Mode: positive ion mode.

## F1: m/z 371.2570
strong (>30%): 371.257 [C24H35O3+ precursor] 353.247 [C24H33O2+]
medium (5-30%): 354.253 [C24H34O2+•] 369.241 169.103 157.097 145.101 [C11H13+] 335.240 159.121 171.115 355.266 223.147 [C17H19+] 95.086 [C7H11+] 197.130
Assignment: Best ion formula, uncertain: C24H35O3+. May be an in-source fragment. RT = 4.3 min

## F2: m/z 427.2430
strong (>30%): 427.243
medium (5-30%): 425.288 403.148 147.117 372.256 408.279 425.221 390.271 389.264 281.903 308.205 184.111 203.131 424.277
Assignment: Low-mass fragments fit 147.117 C11H15+. RT = 4.3 min

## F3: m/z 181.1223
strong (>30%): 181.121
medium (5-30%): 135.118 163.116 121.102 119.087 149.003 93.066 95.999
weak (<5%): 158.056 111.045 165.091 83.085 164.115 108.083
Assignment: Composition C11H17O2+; not identified further. RT = 4.3 min

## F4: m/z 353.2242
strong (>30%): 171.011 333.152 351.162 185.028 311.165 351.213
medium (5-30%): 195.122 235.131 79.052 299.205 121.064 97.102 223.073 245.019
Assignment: Unknown. RT = 4.3 min

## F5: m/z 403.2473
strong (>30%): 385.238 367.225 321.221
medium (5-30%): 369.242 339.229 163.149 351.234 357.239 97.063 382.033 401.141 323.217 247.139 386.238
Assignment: Composition C24H35O5+; not identified further. RT = 4.4 min

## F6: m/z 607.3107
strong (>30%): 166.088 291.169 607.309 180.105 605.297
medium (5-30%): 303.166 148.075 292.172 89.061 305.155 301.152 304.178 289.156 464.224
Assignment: Best ion formula, uncertain: C33H43N4O7+. A better scan would help confirm this. RT = 4.4 min

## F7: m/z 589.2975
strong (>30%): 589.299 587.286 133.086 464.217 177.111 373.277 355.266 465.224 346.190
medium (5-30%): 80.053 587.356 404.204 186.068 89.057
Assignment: Best ion formula, uncertain: C30H46NaO10+. This ion alone may not settle the call. RT = 4.4 min

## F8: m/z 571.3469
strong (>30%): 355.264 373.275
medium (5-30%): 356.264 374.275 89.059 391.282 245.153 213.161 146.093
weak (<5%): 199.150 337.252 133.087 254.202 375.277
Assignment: Composition C30H51O10+; not identified further. Some main peaks are unassigned, so the spectrum may be mixed. RT = 4.4 min

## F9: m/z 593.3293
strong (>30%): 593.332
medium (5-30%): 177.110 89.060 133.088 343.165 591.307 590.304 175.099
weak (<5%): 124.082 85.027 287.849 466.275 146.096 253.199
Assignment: Best ion formula, uncertain: C30H50NaO10+. This ion alone may not settle the call. RT = 4.4 min

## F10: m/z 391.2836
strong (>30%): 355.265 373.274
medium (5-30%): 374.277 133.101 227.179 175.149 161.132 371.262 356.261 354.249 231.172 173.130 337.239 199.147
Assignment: Composition C24H39O4+; not identified further. RT = 4.4 min

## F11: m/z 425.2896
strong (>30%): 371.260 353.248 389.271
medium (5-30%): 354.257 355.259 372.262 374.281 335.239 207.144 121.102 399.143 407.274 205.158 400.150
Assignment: Likely formula C24H40O6 ([M+H]+, ion C24H41O6+). RT = 4.4 min

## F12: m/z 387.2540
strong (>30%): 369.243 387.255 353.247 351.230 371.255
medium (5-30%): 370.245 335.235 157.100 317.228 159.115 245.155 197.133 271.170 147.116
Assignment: Precursor loses H2O to 369.243. Candidate ion formulas, none certain: C24H35O4+ 0.87. Under C24H35O4+: fragments: 369.243 C24H33O3+, 351.230 C24H31O2+, 147.116 C11H15+. RT = 4.4 min

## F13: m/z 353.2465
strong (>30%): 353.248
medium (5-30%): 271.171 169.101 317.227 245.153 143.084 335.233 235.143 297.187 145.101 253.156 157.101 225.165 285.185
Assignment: Composition C24H33O2+; not identified further. A better scan would help confirm this. RT = 4.4 min

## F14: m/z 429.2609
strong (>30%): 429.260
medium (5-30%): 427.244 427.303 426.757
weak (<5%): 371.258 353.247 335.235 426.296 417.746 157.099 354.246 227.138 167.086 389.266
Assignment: Composition C24H38NaO5+; not identified further. May be an in-source fragment. RT = 4.5 min

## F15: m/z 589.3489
strong (>30%): 404.279 [C24H38NO4+] 589.350 [C32H49N2O8+ precursor] 186.077
medium (5-30%): 142.086 [C7H12NO2+] 571.336 [C32H47N2O7+] 405.284 386.279 [C25H38O3+•] 177.113 89.058 387.268 368.263 [C17H38NO7+] 175.093 133.089 188.101
Assignment: Best ion formula, uncertain: C32H49N2O8+. RT = 4.5 min

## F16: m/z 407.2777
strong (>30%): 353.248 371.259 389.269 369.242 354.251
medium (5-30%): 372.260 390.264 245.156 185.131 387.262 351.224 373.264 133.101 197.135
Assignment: Best ion formula, uncertain: C24H39O5+. RT = 4.5 min

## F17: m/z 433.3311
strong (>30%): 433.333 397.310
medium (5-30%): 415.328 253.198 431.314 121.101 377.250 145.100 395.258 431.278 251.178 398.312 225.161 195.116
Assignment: Precursor loses 2 H2O to 397.310. Low-mass fragments fit 121.101 C9H13+. RT = 4.6 min

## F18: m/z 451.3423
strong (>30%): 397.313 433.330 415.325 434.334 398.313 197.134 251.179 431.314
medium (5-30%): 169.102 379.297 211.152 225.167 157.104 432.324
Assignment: Composition C27H47O5+; not identified further. RT = 4.6 min

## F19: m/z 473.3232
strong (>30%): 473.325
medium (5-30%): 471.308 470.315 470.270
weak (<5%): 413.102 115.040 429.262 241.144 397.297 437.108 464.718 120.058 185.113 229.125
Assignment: Best ion formula, uncertain: C27H46NaO5+. This ion alone may not settle the call. RT = 4.6 min

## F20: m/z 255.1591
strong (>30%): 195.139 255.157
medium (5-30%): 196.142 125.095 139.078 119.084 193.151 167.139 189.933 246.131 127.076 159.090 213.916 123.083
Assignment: Best ion formula, uncertain: C14H23O4+. RT = 4.6 min

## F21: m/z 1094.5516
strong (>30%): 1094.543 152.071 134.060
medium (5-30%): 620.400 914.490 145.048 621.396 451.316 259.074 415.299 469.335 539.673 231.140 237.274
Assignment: Low-mass fragments fit 152.071 C8H10NO2+. RT = 4.7 min

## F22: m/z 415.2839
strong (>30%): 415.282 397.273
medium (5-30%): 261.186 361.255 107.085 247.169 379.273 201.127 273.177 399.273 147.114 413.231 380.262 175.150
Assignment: Composition C26H39O4+; not identified further. RT = 4.7 min

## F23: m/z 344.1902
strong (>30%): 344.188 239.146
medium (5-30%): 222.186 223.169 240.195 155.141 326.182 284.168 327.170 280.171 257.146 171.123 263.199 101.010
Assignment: Precursor loses C2H4O2 to 284.168. Low-mass fragments fit 171.123 C7H15N4O+. RT = 4.7 min

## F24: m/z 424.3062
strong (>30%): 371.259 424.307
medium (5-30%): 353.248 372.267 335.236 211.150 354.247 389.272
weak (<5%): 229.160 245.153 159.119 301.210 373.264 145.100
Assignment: Composition C24H42NO5+; not identified further. A better scan would help confirm this. RT = 4.7 min

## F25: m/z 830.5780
strong (>30%): 424.307 371.259 [C24H35O3+] 429.261 [C26H37O5+]
medium (5-30%): 353.248 [C24H33O2+] 372.261 425.311 430.266 355.263 [C24H35O2+] 426.310 335.237 [C24H31O+] 389.265 354.252
weak (<5%): 830.580 [C48H80NO10+ precursor]
Assignment: Composition C48H80NO10+; not identified further. This ion alone may not settle the call. RT = 4.7 min

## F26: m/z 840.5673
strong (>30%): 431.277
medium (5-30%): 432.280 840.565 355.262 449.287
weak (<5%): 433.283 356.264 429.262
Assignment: Best ion formula, uncertain: C48H80NaO10+. The selected precursor is its M+1 isotope peak. RT = 4.8 min

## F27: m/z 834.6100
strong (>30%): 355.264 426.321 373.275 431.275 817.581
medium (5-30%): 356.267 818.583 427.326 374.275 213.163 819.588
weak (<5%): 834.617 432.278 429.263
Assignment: Composition C48H84NO10+; not identified further. RT = 4.8 min

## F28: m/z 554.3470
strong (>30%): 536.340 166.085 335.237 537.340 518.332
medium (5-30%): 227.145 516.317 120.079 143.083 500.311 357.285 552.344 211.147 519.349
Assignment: Best ion formula, uncertain: C33H48NO6+. RT = 4.8 min

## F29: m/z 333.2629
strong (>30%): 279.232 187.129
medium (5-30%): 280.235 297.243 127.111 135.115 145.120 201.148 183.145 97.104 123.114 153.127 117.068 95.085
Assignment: Best ion formula, uncertain: C18H37O5+. RT = 4.9 min

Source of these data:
Species: Homo sapiens
Mass spectrometer: maXis impact HD
Study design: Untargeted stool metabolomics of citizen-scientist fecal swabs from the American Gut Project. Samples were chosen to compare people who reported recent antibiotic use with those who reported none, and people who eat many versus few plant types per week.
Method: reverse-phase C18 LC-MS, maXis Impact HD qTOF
Material: stool (fecal swab)
Extract: 90% ethanol-water
Data set: American Gut Phase 1 - Metabolomics
Repository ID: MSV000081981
